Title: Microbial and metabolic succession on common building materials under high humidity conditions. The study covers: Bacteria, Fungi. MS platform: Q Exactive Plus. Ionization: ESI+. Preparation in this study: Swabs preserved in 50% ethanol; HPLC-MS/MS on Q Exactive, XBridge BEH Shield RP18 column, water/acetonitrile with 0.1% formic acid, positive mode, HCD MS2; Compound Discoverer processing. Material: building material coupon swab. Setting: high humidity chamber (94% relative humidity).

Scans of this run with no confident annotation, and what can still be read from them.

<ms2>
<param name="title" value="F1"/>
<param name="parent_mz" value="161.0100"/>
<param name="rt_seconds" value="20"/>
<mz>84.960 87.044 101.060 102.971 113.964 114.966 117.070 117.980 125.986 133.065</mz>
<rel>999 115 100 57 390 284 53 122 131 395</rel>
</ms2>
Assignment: Reads as inorganic or metal-containing ion. Confidence 0.80.

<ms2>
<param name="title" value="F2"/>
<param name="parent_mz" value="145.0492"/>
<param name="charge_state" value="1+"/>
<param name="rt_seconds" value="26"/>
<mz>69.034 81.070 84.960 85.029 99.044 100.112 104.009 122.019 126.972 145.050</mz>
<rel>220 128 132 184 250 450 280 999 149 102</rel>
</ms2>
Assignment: Precursor loses CH2O2 to 99.044, C2H4O2 to 85.029. Composition C6H9O4+; not identified further. Much of the strong signal is not assigned to this ion.

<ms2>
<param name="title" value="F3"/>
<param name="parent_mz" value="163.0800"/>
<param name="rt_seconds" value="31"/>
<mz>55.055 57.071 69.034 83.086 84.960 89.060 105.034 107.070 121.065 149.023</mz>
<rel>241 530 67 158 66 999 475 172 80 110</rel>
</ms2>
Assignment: Small ions: 89.060 C4H9O2+, 83.086 C6H11+.

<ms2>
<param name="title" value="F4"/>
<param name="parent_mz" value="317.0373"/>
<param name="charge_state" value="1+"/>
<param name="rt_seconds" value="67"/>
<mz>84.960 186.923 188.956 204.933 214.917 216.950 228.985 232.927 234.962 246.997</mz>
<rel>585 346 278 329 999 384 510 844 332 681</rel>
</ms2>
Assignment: Reads as inorganic or metal-containing ion. Confidence 0.80.

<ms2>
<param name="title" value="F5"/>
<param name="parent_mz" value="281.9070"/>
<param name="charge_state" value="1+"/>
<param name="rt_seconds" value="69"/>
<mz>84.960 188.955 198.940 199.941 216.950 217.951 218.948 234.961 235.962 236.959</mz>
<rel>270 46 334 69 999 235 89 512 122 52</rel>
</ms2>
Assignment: Reads as inorganic or metal-containing ion. Confidence 0.80.

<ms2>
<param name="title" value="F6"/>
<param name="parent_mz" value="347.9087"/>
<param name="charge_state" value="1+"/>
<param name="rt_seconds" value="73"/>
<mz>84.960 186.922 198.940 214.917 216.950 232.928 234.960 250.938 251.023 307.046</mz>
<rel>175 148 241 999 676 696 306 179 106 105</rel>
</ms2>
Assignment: Reads as inorganic or metal-containing ion. Confidence 0.80.

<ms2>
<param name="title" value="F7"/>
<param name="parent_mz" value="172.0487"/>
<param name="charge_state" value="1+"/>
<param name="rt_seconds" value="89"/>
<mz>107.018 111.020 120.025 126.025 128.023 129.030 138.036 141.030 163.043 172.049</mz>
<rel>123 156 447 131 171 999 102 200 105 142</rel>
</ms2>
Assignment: No annotation.

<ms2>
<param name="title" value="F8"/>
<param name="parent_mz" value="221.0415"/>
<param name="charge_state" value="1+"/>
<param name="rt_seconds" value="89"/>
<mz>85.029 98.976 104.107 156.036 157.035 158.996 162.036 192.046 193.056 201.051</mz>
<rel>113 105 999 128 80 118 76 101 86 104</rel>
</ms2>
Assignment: Best ion formula, uncertain: C6H14KO6+. This ion alone may not settle the call. Much of the strong signal is not assigned to this ion.

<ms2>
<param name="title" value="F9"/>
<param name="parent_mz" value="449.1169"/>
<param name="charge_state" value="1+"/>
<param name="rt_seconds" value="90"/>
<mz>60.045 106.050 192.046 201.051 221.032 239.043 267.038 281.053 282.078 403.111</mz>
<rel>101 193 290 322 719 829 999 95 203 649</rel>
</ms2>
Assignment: Precursor loses CH2O2 to 403.111. Small ions: 106.050 C3H8NO3+, 60.045 C2H6NO+.

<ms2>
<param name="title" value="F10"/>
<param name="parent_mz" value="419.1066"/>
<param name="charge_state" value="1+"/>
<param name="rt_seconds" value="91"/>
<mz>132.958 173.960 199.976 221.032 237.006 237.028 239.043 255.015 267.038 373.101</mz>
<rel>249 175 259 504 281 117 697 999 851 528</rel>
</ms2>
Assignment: Precursor loses CH2O2 to 373.101, C6H12O6 to 239.043.

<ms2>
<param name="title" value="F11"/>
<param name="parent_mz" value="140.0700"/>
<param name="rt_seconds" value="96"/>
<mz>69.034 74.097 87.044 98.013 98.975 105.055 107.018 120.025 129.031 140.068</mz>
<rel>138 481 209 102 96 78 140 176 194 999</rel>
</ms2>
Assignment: Small ions: 87.044 C4H7O2+, 74.097 C4H12N+, 69.034 C4H5O+.

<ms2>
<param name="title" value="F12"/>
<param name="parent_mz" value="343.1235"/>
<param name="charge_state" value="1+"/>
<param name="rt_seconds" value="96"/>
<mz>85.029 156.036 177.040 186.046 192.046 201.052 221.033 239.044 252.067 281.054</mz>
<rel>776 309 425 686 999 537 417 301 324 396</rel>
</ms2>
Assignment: Ion C12H23O11+, likely [M+H]+ of C12H22O11; structure open. Much of the strong signal is not assigned to this ion.

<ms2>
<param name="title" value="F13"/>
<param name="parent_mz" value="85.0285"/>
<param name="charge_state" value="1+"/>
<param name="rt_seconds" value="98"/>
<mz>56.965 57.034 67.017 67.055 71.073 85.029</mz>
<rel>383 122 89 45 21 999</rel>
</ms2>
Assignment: Precursor loses H2O to 67.017, CO to 57.034. Composition C4H5O2+; not identified further. A better scan would help confirm this.

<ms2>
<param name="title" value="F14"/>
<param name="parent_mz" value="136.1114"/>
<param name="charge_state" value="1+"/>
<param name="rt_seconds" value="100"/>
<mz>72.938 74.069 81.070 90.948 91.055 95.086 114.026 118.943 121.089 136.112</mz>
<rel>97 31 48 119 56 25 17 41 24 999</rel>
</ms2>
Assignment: Precursor loses C2H7N to 91.055. Best ion formula, uncertain: C9H14N+.

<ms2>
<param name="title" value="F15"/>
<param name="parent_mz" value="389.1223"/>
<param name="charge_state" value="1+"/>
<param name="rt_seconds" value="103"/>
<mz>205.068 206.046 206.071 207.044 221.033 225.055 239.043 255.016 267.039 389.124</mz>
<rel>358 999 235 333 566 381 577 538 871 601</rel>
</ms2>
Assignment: Unknown.
